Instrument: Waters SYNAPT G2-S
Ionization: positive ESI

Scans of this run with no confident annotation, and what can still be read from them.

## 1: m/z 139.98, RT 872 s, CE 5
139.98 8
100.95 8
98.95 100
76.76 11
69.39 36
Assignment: Reads as inorganic or metal-containing ion. This scan alone may not settle the call.

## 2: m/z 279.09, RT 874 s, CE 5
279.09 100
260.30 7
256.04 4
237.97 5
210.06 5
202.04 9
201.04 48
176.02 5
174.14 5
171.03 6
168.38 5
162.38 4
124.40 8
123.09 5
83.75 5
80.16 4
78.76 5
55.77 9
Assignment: Composition C18H16OP+; not identified further. This scan alone may not settle the call.

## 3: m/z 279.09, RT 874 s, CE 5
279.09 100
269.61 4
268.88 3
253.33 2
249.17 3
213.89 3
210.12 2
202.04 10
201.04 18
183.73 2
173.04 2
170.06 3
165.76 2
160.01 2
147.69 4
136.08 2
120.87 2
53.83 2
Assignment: Composition C18H16OP+; not identified further. This scan alone may not settle the call.

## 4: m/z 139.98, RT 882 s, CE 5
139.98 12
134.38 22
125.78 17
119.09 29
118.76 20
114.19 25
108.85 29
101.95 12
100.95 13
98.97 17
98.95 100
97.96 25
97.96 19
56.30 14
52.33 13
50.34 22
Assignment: Reads as inorganic or metal-containing ion. This scan alone may not settle the call.

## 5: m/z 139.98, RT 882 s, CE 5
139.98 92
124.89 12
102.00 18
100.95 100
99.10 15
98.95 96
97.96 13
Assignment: Reads as inorganic or metal-containing ion. This scan alone may not settle the call.

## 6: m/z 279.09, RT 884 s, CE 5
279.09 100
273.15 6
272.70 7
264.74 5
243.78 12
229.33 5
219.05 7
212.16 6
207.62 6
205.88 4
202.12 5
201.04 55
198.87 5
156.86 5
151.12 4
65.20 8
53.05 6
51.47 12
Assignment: Composition C18H16OP+; not identified further. This scan alone may not settle the call.

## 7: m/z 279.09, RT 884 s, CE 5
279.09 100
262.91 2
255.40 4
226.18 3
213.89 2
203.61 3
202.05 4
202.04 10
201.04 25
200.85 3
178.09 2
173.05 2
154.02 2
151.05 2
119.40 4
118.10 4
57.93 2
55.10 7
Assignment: Composition C18H16OP+; not identified further. This scan alone may not settle the call.

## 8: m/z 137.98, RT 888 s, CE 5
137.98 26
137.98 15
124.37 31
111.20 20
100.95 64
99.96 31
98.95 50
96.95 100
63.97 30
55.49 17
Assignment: Reads as inorganic or metal-containing ion. This scan alone may not settle the call.

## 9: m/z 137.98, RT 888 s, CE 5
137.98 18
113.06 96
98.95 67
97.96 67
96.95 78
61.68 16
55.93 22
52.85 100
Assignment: Reads as inorganic or metal-containing ion. This scan alone may not settle the call.

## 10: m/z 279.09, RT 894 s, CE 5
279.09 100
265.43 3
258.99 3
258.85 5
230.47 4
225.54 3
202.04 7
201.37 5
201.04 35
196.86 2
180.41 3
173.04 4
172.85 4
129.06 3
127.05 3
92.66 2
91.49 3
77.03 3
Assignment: Composition C18H16OP+; not identified further. This scan alone may not settle the call.

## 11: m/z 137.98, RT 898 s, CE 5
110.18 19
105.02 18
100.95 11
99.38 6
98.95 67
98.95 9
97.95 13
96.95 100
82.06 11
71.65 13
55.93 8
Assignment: Reads as inorganic or metal-containing ion. This scan alone may not settle the call.
